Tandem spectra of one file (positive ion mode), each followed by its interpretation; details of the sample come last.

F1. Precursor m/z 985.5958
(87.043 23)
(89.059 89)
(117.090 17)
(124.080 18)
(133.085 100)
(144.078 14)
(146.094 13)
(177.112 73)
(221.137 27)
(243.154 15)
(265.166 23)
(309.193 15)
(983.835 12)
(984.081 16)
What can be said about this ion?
Fragments with one fitting formula: 89.059 C4H9O2+, 87.043 C4H7O2+. Commonly read as 89.059 (polyethylene glycol unit), though other structures fit. Formula: undetermined. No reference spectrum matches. Retention 4.6 min.

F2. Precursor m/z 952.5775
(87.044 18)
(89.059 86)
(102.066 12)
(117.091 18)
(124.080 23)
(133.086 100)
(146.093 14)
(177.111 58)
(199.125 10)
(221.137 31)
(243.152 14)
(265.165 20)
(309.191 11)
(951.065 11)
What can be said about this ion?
Fragments with one fitting formula: 117.091 C6H13O2+, 89.059 C4H9O2+, 87.044 C4H7O2+. Commonly read as 89.059 (polyethylene glycol unit), though other structures fit. Formula: undetermined. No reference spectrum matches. Retention 4.6 min.

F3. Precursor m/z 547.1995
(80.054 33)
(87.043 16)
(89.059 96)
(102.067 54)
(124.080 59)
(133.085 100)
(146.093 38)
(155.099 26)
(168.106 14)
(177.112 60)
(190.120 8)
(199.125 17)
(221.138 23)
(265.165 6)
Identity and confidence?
Fragments with one fitting formula: 89.059 C4H9O2+, 87.043 C4H7O2+. Commonly read as 89.059 (polyethylene glycol unit), though other structures fit. Formula: undetermined. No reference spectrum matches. Retention 4.6 min.

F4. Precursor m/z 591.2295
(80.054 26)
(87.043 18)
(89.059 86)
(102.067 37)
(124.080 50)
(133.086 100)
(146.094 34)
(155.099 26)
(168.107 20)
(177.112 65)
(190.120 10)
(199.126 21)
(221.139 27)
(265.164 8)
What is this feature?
Fragments with one fitting formula: 89.059 C4H9O2+, 87.043 C4H7O2+. Commonly read as 89.059 (polyethylene glycol unit), though other structures fit. Formula: undetermined. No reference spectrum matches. Retention 4.6 min.

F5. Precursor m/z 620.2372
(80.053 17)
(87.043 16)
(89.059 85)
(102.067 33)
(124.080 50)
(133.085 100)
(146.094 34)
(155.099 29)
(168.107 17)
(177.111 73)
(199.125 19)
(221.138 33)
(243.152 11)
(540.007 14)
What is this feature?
Fragments with one fitting formula: 89.059 C4H9O2+, 87.043 C4H7O2+. Commonly read as 89.059 (polyethylene glycol unit), though other structures fit. Formula: undetermined. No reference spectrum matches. Retention 4.6 min.

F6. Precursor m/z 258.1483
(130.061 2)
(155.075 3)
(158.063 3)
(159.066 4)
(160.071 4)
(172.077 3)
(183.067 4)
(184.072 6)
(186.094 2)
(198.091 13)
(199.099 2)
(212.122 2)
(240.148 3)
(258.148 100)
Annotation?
Formula: undetermined. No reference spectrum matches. Retention 4.7 min.

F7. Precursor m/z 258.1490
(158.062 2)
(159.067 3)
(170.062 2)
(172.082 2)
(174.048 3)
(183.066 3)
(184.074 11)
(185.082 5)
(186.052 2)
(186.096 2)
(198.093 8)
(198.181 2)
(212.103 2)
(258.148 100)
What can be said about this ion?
Formula: undetermined. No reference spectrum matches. Retention 4.7 min.

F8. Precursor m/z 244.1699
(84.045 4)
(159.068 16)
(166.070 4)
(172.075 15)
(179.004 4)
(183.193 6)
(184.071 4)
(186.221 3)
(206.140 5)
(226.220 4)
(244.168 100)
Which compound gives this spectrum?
[M+H]+ of C16H21NO; a weak lead is HHQ, CCCCCCCc1cc(=O)c2ccccc2[nH]1 or something close to it. Retention 4.7 min.
Peak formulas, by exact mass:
- 84.045 = C4H6NO+
- 159.068 = C10H9NO+•
- 172.075 = C11H10NO+ (C5H12 lost)
- 244.168 = C16H22NO+ (precursor)
Candidates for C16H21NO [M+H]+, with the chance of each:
- HHQ, CCCCCCCc1cc(=O)c2ccccc2[nH]1: 0.32
- 2-(5-methylhexyl)-1H-quinolin-4-one, CC(C)CCCCc1cc(=O)c2ccccc2[nH]1: 0.14
- something else: 0.54

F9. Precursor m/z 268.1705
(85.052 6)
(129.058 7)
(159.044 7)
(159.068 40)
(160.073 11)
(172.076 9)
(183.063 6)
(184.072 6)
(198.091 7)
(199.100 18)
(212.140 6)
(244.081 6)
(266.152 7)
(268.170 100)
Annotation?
C18H22NO+; most likely C18H21NO as [M+H]+. No structure assigned. Retention 4.8 min.

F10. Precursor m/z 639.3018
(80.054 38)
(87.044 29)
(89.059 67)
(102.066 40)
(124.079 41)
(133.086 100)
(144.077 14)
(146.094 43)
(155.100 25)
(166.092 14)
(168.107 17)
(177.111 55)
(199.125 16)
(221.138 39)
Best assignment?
Fragments with one fitting formula: 89.059 C4H9O2+, 87.044 C4H7O2+. Commonly read as 89.059 (polyethylene glycol unit), though other structures fit. Formula: undetermined. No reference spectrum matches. Retention 4.8 min.

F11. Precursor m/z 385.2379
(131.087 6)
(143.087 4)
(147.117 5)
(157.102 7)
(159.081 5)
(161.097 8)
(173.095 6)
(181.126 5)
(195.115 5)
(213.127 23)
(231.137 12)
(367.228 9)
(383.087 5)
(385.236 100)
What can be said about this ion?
Best ion formula, uncertain: C24H33O4+. Retention 4.8 min.
Peak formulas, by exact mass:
- 147.117 = C11H15+
- 159.081 = C11H11O+
- 161.097 = C11H13O+
- 173.095 = C12H13O+
- 195.115 = C15H15+
- 213.127 = C15H17O+
- 231.137 = C15H19O2+
- 367.228 = C24H31O3+ (H2O lost)
- 385.236 = C24H33O4+ (precursor)
Candidates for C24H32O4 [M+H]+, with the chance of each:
- Resibufogenin, CC12CCC(O)CC1CCC1C2CCC2(C)C(c3ccc(=O)oc3)CC3OC312: 0.36
- Bisacremine D, Cc1ccc(C=CC2(C)CCC(C)(C=CC3=CC(O)C(C)(O)CC3O)O2)cc1: 0.09
- something else: 0.55

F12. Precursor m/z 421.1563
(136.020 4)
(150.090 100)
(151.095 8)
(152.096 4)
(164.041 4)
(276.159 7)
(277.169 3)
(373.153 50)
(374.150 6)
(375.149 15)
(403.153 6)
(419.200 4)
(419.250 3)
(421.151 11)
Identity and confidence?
Neutral losses: CH2O2 to 375.149, CH4S to 373.153. Formula: undetermined. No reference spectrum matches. Retention 4.9 min.

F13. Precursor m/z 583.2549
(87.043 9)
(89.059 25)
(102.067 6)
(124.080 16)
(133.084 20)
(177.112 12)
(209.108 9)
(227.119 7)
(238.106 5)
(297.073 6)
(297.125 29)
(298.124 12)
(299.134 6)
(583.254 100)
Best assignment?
Best ion formula, uncertain: C33H35N4O6+. A better scan would help confirm this. Retention 4.9 min.
Peak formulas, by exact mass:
- 209.108 = C14H13N2+
- 238.106 = C12H16NO4+
- 297.073 = C15H11N3O4+•
- 298.124 = C12H18N4O5+•
- 299.134 = C12H19N4O5+
- 583.254 = C33H35N4O6+ (precursor)

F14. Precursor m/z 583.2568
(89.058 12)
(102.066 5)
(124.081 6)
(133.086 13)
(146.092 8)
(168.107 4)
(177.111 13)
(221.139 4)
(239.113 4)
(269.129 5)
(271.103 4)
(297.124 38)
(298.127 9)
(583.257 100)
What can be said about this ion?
Best ion formula, uncertain: C33H35N4O6+. Retention 4.9 min.
Peak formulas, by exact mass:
- 102.066 = C3H8N3O+
- 146.092 = C5H12N3O2+
- 239.113 = C10H15N4O3+
- 269.129 = C16H17N2O2+
- 271.103 = C10H15N4O5+
- 297.124 = C17H17N2O3+
- 583.257 = C33H35N4O6+ (precursor)

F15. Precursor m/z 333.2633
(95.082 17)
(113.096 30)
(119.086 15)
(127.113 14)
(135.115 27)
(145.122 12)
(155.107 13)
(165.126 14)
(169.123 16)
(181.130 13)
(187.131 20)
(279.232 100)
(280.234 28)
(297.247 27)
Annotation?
C18H37O5+; most likely C18H36O5 as [M+H]+. No structure assigned. Class: Fatty Acyls. Retention 4.9 min.
Peak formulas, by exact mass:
- 113.096 = C7H13O+
- 119.086 = C9H11+
- 135.115 = C10H15+
- 145.122 = C8H17O2+
- 155.107 = C9H15O2+
- 165.126 = C11H17O+
- 169.123 = C10H17O2+
- 187.131 = C10H19O3+
- 279.232 = C18H31O2+ (3 H2O lost)
Candidates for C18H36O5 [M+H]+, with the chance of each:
- Isophloionolic acid, O=C(O)CCCCCCCC(O)C(O)CCCCCCCCO: 0.05
- 9,10,13-trihydroxystearic acid, CCCCCC(O)CCC(O)C(O)CCCCCCCC(=O)O: 0.04
- 9,10,12-trihydroxyoctadecanoic acid, CCCCCCC(O)CC(O)C(O)CCCCCCCC(=O)O: 0.03
- something else: 0.88

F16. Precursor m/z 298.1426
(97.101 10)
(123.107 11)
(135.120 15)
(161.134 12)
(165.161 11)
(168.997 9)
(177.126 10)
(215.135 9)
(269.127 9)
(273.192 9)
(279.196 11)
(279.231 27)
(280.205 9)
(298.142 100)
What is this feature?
Ion formula C16H21NNaO3+; adduct and structure open. Another ion of the same compound would help confirm this. Retention 4.9 min.

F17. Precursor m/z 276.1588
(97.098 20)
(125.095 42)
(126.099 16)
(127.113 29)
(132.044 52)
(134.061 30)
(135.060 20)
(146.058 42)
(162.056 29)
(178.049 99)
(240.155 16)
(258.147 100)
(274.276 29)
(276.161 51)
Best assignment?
Neutral losses: H2O to 258.147. Tentative formulas, best first: C16H22NO3+ (42% of fragment height). Top candidate: [M+H]+ of C16H21NO3. Under C16H22NO3+: main product ions: 258.147 C16H20NO2+, 178.049 C9H8NO3+, 134.061 C8H8NO+, 132.044 C8H6NO+. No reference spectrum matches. Retention 5.0 min.

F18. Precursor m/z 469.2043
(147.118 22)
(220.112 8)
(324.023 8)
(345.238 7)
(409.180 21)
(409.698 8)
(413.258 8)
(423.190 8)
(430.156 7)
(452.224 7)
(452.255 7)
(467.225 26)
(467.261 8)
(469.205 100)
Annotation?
Best ion formula, uncertain: C21H34NaO10+. A better scan would help confirm this. Retention 5.0 min.

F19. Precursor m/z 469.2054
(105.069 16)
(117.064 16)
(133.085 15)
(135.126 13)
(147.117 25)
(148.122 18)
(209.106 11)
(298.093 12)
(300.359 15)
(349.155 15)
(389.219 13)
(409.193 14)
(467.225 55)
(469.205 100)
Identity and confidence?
Best ion formula, uncertain: C21H34NaO10+. A better scan would help confirm this. Retention 5.0 min.

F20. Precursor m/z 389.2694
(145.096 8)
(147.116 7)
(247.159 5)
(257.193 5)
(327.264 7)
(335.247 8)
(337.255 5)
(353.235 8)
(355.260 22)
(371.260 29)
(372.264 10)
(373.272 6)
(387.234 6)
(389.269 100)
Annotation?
Best ion formula, uncertain: C24H37O4+. Retention 5.0 min.

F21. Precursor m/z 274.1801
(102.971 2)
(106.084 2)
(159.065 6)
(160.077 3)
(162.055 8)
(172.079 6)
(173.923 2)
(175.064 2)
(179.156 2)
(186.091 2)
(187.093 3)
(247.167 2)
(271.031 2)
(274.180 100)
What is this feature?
C17H24NO2+; most likely C17H23NO2 as [M+H]+. No structure assigned. Retention 5.1 min.

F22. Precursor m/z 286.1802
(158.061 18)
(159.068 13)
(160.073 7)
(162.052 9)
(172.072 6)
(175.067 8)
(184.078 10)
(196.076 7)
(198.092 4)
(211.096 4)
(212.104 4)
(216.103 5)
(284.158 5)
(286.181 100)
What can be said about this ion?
C18H24NO2+; most likely C18H23NO2 as [M+H]+. No structure assigned. Retention 5.1 min.

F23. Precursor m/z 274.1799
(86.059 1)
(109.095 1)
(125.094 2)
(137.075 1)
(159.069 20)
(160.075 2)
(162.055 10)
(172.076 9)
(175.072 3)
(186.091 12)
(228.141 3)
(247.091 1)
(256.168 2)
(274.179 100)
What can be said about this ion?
C17H24NO2+; most likely C17H23NO2 as [M+H]+. No structure assigned. A better scan would help confirm this. Retention 5.1 min.
Peak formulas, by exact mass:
- 86.059 = C4H8NO+
- 160.075 = C10H10NO+
- 162.055 = C9H8NO2+
- 172.076 = C11H10NO+
- 186.091 = C12H12NO+ (C5H12O lost)
- 256.168 = C17H22NO+ (H2O lost)
- 274.179 = C17H24NO2+ (precursor)
Candidates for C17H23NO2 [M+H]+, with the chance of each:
- 2-(8-hydroxyoctyl)-1H-quinolin-4-one, O=c1cc(CCCCCCCCO)[nH]c2ccccc12: 0.18
- 2-heptyl-1-methoxy-4(1H)-quinolinone, CCCCCCCc1cc(=O)c2ccccc2n1OC: 0.08
- 2-n-octyl-4-hydroxyquinoline N-oxide, CCCCCCCCc1cc(O)c2ccccc2[n+]1[O-]: 0.03
- something else: 0.71

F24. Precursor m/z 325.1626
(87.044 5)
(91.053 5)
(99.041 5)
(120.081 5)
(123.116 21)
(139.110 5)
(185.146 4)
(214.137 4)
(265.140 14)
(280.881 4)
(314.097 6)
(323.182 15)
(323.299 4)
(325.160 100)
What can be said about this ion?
Neutral losses: C2H4O2 to 265.140. Fragments with one fitting formula: 123.116 C9H15+, 120.081 C8H10N+, 87.044 C4H7O2+. Commonly read as 120.081 (phenylalanine immonium), though other structures fit. Formula: undetermined. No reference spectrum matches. Retention 5.1 min.

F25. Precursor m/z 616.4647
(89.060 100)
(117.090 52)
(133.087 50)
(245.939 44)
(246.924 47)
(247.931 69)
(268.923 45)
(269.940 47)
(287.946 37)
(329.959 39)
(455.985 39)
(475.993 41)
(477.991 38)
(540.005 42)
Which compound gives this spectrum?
Best ion formula, uncertain: C30H66NO11+. A better scan would help confirm this. Some main peaks are unassigned, so the spectrum may be mixed. Retention 5.1 min.

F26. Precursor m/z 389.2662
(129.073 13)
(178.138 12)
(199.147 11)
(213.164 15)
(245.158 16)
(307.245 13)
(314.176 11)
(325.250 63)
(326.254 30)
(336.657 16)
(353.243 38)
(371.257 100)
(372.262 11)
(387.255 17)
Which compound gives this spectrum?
Ion formula C24H37O4+; adduct and structure open. A better scan would help confirm this. Retention 5.2 min.

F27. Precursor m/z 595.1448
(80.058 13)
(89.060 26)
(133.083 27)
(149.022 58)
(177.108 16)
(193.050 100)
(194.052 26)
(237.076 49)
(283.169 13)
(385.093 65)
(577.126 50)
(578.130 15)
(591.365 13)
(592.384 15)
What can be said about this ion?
C30H27O13+; most likely C30H26O13 as [M+H]+. No structure assigned. Retention 5.2 min.
Peak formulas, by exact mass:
- 89.060 = C4H9O2+
- 149.022 = C8H5O3+
- 193.050 = C10H9O4+
- 237.076 = C12H13O5+
- 385.093 = C20H17O8+
Candidates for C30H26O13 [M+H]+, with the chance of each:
- O=C(O)c1ccc(C(=O)OCCOC(=O)c2ccc(C(=O)OCCOC(=O)c3ccc(C(=O)OCCO)cc3)cc2)cc1: 0.43
- O=C(O)c1ccc(C(=O)OCCOCCOCCOC(=O)c2ccc(C(=O)OC(=O)c3cccc(C(=O)O)c3)cc2)cc1: 0.03
- something else: 0.54

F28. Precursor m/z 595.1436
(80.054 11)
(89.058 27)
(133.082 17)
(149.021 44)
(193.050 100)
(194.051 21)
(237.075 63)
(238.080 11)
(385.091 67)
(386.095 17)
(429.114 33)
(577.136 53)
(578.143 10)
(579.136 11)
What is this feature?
[M+H]+ of C30H26O13; best candidate, uncertain: O=C(O)c1ccc(C(=O)OCCOC(=O)c2ccc(C(=O)OCCOC(=O)c3ccc(C(=O)OCCO)cc3)cc2)cc1. Retention 5.2 min.
Peak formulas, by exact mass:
- 193.050 = C10H9O4+
- 237.075 = C12H13O5+
- 385.091 = C20H17O8+
- 429.114 = C22H21O9+
- 577.136 = C30H25O12+ (H2O lost)
- 578.143 = C30H26O12+•
Candidates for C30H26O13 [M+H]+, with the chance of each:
- O=C(O)c1ccc(C(=O)OCCOC(=O)c2ccc(C(=O)OCCOC(=O)c3ccc(C(=O)OCCO)cc3)cc2)cc1: 0.57
- something else: 0.43

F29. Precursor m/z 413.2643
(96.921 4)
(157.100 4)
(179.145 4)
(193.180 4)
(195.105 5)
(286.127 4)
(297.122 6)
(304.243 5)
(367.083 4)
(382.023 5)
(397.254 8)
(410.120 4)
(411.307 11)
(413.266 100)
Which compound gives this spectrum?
Best ion formula, uncertain: C24H38NaO4+. A better scan would help confirm this. Retention 5.2 min.

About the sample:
Source: Homo sapiens
Mass spectrometer: maXis impact HD
Study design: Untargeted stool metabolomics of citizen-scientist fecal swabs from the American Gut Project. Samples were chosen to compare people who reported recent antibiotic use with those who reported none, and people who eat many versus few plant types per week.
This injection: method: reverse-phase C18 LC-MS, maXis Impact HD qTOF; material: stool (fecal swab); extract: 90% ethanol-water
Study: American Gut Phase 1 - Metabolomics
Tags: human, stool, fecal, metabolome
